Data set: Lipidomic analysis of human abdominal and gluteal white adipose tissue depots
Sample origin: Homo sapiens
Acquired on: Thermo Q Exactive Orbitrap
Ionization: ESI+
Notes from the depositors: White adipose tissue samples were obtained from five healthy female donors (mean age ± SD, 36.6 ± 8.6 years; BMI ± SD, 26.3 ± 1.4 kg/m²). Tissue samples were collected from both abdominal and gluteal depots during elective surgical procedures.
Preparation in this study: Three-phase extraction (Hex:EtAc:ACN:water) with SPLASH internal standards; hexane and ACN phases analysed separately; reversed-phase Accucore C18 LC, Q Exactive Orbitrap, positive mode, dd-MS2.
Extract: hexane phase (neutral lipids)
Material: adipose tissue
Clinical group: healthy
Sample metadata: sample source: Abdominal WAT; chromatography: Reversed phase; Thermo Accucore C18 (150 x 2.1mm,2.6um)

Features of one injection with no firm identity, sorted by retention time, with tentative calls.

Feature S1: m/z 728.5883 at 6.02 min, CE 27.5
small peaks (<15%): 85.1017 [C6H13+] 107.0860 [C8H11+] 121.1015 83.0862 [C6H11+] 191.1797 [C14H23+] 87.0446 [C4H7O2+] 107.0708 [C4H11O3+] 69.0706 [C5H9+] 149.1327 [C11H17+] 95.0860 [C7H11+] 73.0655 [C4H9O+] 121.1226 117.0914 [C6H13O2+] 109.1015 [C8H13+] 97.1016 [C7H13+] 239.1489 93.0704 [C7H9+] 87.0810 [C5H11O+] 283.1753 111.1172 96.9654 | mid-size peaks (15-50%): 71.0863 [C5H11+] 177.1123 57.0707 [C4H9+] 149.1174 [C7H17O3+] | big peaks (>50%): 89.0603 133.0861 135.1170
-> [M+NH4]+ of C38H78O11; a weak lead is CCCCCCCCCCCCCCCCCCOCCOCCOCCOCCOCCOCCOCCOCCOCCOCCO or something close to it. Class: Organooxygen compounds. Confidence 0.51. The spectrum may be mixed.
Chance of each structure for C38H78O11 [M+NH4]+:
CCCCCCCCCCCCCCCCCCOCCOCCOCCOCCOCCOCCOCCOCCOCCOCCO: 41%
CCCCCCCCCCCCCCCOCC(C)OCC(C)OCC(C)OCCOCCOCCOCCOCCOCCOCCO: 13%
none of these: 46%

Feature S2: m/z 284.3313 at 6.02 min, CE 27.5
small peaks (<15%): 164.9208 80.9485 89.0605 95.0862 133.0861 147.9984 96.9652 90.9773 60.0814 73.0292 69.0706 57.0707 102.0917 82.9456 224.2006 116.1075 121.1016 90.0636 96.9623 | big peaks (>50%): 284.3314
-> Best ion formula, uncertain: C19H42N+. This spectrum alone may not be enough to confirm it. The spectrum may be mixed.

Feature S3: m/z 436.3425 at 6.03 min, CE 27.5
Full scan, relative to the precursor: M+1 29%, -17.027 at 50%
small peaks (<15%): 191.0705 [C11H11O3+] 232.9082 164.9208 89.0604 96.9223 133.0863 113.1329 | mid-size peaks (15-50%): 167.0341 [C8H7O4+] 71.0863 [C5H11+] 209.0812 [C11H13O4+] 57.0708 [C4H9+] | big peaks (>50%): 149.0236 [C8H5O3+]
-> [M+NH4]+ of C26H42O4; a weak lead is Diisononyl phthalate, CC(C)CCCCCCOC(=O)c1ccccc1C(=O)OCCCCCCC(C)C or something close to it. Class: Benzene and substituted derivatives. Confidence 0.68.
Chance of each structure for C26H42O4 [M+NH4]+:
Diisononyl phthalate, CC(C)CCCCCCOC(=O)c1ccccc1C(=O)OCCCCCCC(C)C: 27%
3-O-pentadecyl 1-O-propyl benzene-1,3-dicarboxylate, CCCCCCCCCCCCCCCOC(=O)c1cccc(C(=O)OCCC)c1: 3%
Dinonyl phthalate, CCCCCCCCCOC(=O)c1ccccc1C(=O)OCCCCCCCCC: 3%
Octyl decyl phthalate, CCCCCCCCCCOC(=O)c1ccccc1C(=O)OCCCCCCCC: 3%
none of these: 64%

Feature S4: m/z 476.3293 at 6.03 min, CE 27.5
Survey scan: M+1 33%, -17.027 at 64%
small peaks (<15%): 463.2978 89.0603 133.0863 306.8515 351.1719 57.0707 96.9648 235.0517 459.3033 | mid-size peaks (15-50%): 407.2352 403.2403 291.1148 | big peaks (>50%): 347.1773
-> Best ion formula, uncertain: C28H47NO3P+.

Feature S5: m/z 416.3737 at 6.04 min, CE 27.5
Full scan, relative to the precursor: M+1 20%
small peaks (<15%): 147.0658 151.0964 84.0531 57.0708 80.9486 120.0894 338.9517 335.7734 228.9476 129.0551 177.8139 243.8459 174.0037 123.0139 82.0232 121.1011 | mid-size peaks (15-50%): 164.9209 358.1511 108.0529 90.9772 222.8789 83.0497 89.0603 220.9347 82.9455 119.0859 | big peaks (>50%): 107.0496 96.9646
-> Best ion formula, uncertain: C24H50NO4+. Some main peaks are unassigned, so the spectrum may be mixed.

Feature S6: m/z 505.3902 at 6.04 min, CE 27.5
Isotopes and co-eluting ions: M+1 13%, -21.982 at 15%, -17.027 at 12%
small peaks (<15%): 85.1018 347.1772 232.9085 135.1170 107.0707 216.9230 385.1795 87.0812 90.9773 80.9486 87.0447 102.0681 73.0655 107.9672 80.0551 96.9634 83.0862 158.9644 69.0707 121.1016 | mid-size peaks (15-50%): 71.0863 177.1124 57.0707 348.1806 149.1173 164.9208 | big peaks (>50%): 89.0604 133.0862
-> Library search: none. No formula scored well. Fragments with one fitting formula: 149.1173 C7H17O3+, 133.0862 C6H13O3+, 107.0707 C4H11O3+, 89.0604 C4H9O2+, 87.0812 C5H11O+, 87.0447 C4H7O2+, 85.1018 C6H13+, 83.0862 C6H11+, 73.0655 C4H9O+, 71.0863 C5H11+, 69.0707 C5H9+, 57.0707 C4H9+. Often a marker: 133.0862 (polyethylene glycol unit), 89.0604 (polyethylene glycol unit); isomers are possible.

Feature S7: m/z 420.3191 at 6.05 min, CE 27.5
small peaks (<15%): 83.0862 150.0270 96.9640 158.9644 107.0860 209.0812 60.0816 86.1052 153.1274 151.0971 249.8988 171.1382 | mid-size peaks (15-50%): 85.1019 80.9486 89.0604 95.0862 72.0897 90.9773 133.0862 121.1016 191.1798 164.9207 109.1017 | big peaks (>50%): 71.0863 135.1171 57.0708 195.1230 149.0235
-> [M+H]+ of C26H42O4; a weak lead is Diisononyl phthalate, CC(C)CCCCCCOC(=O)c1ccccc1C(=O)OCCCCCCC(C)C or something close to it. Class: Benzene and substituted derivatives. What was isolated is the M+1 isotope of that ion. Confidence 0.52. The spectrum may be mixed.

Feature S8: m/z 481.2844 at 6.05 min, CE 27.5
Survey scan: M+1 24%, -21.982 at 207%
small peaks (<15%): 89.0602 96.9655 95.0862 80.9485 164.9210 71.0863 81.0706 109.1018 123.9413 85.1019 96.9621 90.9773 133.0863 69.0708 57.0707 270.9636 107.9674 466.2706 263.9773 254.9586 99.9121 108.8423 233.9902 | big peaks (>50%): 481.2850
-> Best ion formula, uncertain: C28H43NaO3P+. This ion alone may not settle the call.

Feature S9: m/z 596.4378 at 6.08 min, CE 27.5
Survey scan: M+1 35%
small peaks (<15%): 149.1176 [C7H17O3+] 239.1492 [C10H23O6+] 195.1230 [C8H19O5+] 149.1327 [C11H17+] 57.0707 [C4H9+] 71.0864 [C5H11+] 85.1019 [C6H13+] 95.0862 [C7H11+] 283.1756 [C12H27O7+] 69.0707 [C5H9+] 109.1016 [C8H13+] 93.0705 [C7H9+] 107.0708 [C4H11O3+] 96.9625 97.1017 [C7H13+] 151.0970 [C6H15O4+] 96.9660 123.1173 87.0811 73.0656 | mid-size peaks (15-50%): 121.1016 191.1797 [C14H23+] 177.1124 [C8H17O4+] 107.0860 [C8H11+] 83.0863 [C6H11+] | big peaks (>50%): 135.1171 89.0604 [C4H9O2+] 133.0862 [C6H13O3+]
-> Best ion formula, uncertain: C30H62NO10+. Confidence 0.52.

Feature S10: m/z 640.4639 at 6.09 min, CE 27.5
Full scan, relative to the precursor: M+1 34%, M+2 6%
small peaks (<15%): 57.0708 [C4H9+] 71.0863 [C5H11+] 149.1327 [C11H17+] 95.0861 [C7H11+] 69.0707 [C5H9+] 195.1232 [C8H19O5+] 85.1019 [C6H13+] 107.0707 [C4H11O3+] 109.1017 [C8H13+] 283.1759 [C12H27O7+] 97.1018 [C7H13+] 239.1495 [C10H23O6+] 93.0705 [C7H9+] 87.0447 [C4H7O2+] 300.8958 73.0656 [C4H9O+] 81.0706 [C6H9+] 96.9650 117.0916 | mid-size peaks (15-50%): 121.1015 177.1125 [C8H17O4+] 107.0860 [C8H11+] 83.0862 [C6H11+] 149.1175 [C7H17O3+] 191.1797 [C14H23+] | big peaks (>50%): 89.0604 [C4H9O2+] 135.1171 133.0862 [C6H13O3+]
-> Best ion formula, uncertain: C32H66NO11+. This spectrum alone may not be enough to confirm it. Confidence 0.79.

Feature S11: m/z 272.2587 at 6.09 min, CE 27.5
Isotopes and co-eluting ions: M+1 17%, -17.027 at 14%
small peaks (<15%): 58.0660 [C3H8N+] 57.0707 [C4H9+] 71.0863 [C5H11+] 85.1018 [C6H13+] 96.9646 90.0555 [C3H8NO2+] 90.9771 212.1643 254.2120 81.0705 111.0447 83.0862 109.1019 121.1016 | mid-size peaks (15-50%): 104.0711 [C4H10NO2+] | big peaks (>50%): 272.2588 [precursor]
-> [M+H]+ of C16H33NO2; a weak lead is 2-(Dodecyldimethylammonio)acetate, CCCCCCCCCCCC[N+](C)(C)CC(=O)[O-] or something close to it. Confidence 0.70.
Chance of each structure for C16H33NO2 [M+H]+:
2-(Dodecyldimethylammonio)acetate, CCCCCCCCCCCC[N+](C)(C)CC(=O)[O-]: 70%
none of these: 30%

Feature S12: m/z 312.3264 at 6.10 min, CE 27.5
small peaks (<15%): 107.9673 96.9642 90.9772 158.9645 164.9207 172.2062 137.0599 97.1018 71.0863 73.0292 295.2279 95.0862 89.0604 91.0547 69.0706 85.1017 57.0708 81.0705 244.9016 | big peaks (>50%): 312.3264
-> Best ion formula, uncertain: C20H42NO+. This spectrum alone may not be enough to confirm it. The spectrum may be mixed.

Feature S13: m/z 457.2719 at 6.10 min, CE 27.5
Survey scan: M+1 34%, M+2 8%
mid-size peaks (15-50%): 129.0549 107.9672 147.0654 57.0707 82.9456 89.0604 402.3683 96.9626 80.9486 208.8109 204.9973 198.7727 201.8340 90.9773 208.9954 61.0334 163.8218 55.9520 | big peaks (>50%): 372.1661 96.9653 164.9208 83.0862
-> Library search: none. No formula scored well. Fragments with one fitting formula: 129.0549 C6H9O3+, 89.0604 C4H9O2+, 83.0862 C6H11+, 57.0707 C4H9+. Often a marker: 89.0604 (polyethylene glycol unit); isomers are possible.

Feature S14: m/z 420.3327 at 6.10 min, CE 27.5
small peaks (<15%): 191.1797 [C14H23+] 86.1052 95.0861 [C7H11+] 109.1017 [C8H13+] 153.1277 [C10H17O+] 216.9230 171.1381 [C10H19O2+] 58.0741 83.0863 [C6H11+] 151.0969 [C6H15O4+] 60.0816 249.8987 | mid-size peaks (15-50%): 149.0236 195.1230 [C8H19O5+] 80.9486 72.0897 89.0603 150.0270 90.9773 164.9209 133.0862 158.9643 107.0860 [C8H11+] 121.1016 | big peaks (>50%): 71.0863 [C5H11+] 135.1171 57.0708 [C4H9+] 85.1019 [C6H13+]
-> [M+NH4]+ of C22H42O6; best candidate, uncertain: Triethylene glycol bis(2-ethylhexanoate), CCCCC(CC)C(=O)OCCOCCOCCOC(=O)C(CC)CCCC. This spectrum alone may not be enough to confirm it. Confidence 0.59. The spectrum may be mixed.
Chance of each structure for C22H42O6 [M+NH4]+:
Triethylene glycol bis(2-ethylhexanoate), CCCCC(CC)C(=O)OCCOCCOCCOC(=O)C(CC)CCCC: 59%
none of these: 41%

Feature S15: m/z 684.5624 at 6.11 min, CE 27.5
small peaks (<15%): 83.0862 [C6H11+] 107.0861 [C8H11+] 69.0707 [C5H9+] 149.1327 [C11H17+] 239.1490 95.0861 [C7H11+] 97.1018 [C7H13+] 87.0447 [C4H7O2+] 107.0708 [C4H11O3+] 109.1016 [C8H13+] 93.0705 [C7H9+] 121.1226 283.1760 [C12H27O7+] 195.1233 [C8H19O5+] 117.0915 [C6H13O2+] 99.1174 111.1174 327.2018 | mid-size peaks (15-50%): 149.1176 [C7H17O3+] 57.0708 [C4H9+] 177.1125 71.0863 [C5H11+] 121.1016 191.1797 [C14H23+] 85.1019 [C6H13+] | big peaks (>50%): 89.0604 135.1171 133.0862
-> [M+NH4]+ of C36H74O10; a weak lead is CCCCCCCCCCCCCCCCCCOCCOCCOCCOCCOCCOCCOCCOCCOCCO or something close to it. Class: Organooxygen compounds. Confidence 0.52. The spectrum may be mixed.
Chance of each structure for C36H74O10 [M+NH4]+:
CCCCCCCCCCCCCCCCCCOCCOCCOCCOCCOCCOCCOCCOCCOCCO: 35%
CCCCCCCCCCCCCCCCOCC(C)OCC(C)OCCOCCOCCOCCOCCOCCOCCO: 14%
none of these: 51%

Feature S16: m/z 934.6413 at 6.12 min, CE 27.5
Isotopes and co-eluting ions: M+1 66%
small peaks (<15%): 583.3636 [C35H51O7+] 581.2390 [C32H37O10+] 639.4267 [C39H59O7+] 163.1117 [C11H15O+] 83.0498 [C5H7O+] 149.0600 [C9H9O2+] 267.1229 107.0488 787.4775 205.1228 | mid-size peaks (15-50%): 563.2285 619.2910 675.3534 219.1746 [C15H23O+] 731.4163 | big peaks (>50%): 415.1757 [C23H27O7+] 527.3013 [C31H43O7+] 471.2386 [C27H35O7+]
-> [M+NH4]+ of C56H84O10; best candidate, uncertain: CC(C)(C)c1cc(CCC(=O)OCC(CO)(COC(=O)CCc2cc(C(C)(C)C)c(O)c(C(C)(C)C)c2)COC(=O)CCc2cc(C(C)(C)C)c(O)c(C(C)(C)C)c2)cc(C(C)(C)C)c1O. Confidence 0.70.
Chance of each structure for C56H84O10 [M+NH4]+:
CC(C)(C)c1cc(CCC(=O)OCC(CO)(COC(=O)CCc2cc(C(C)(C)C)c(O)c(C(C)(C)C)c2)COC(=O)CCc2cc(C(C)(C)C)c(O)c(C(C)(C)C)c2)cc(C(C)(C)C)c1O: 70%
none of these: 30%

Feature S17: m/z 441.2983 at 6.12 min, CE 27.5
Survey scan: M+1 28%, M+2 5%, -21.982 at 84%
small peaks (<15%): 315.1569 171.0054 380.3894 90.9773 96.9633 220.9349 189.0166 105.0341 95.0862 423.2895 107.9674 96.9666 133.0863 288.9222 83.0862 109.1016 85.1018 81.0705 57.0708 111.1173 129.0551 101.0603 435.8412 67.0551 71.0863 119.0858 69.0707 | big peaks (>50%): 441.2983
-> Ion formula C26H42NaO4+; adduct and structure open.

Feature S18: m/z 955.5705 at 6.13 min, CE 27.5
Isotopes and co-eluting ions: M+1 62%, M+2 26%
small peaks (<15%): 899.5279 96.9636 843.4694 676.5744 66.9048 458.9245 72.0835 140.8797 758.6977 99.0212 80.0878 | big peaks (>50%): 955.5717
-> Best ion formula, uncertain: C56H84KO10+. This ion alone may not settle the call.

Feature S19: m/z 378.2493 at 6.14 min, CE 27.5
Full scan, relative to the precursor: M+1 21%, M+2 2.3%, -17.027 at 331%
small peaks (<15%): 245.1387 [C12H21O5+ (piece *C(O)(CC(=O)OCCCC)C(=O)OCCCC)] 164.9208 157.0135 [C6H5O5+] 89.0603 [C4H9O2+] 259.1548 [C13H23O5+] 224.8764 57.0707 [C4H9+ (piece *CCCC)] 133.0863 147.0294 | mid-size peaks (15-50%): 96.9638 | big peaks (>50%): 185.0812 [C9H13O4+] 129.0186 [C5H5O4+]
-> Likely Tributyl citrate, CCCCOC(=O)CC(O)(CC(=O)OCCCC)C(=O)OCCCC (C18H32O7, [M+NH4]+). Class: Carboxylic acids and derivatives. Confidence 0.73.
Chance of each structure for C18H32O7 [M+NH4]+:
Tributyl citrate, CCCCOC(=O)CC(O)(CC(=O)OCCCC)C(=O)OCCCC: 73%
tris(2-methylpropyl) 2-hydroxypropane-1,2,3-tricarboxylate, CC(C)COC(=O)CC(O)(CC(=O)OCC(C)C)C(=O)OCC(C)C: 5%
dibutyl 2-(1-butylperoxyethenyl)-2-hydroxybutanedioate, C=C(OOCCCC)C(O)(CC(=O)OCCCC)C(=O)OCCCC: 3%
none of these: 19%
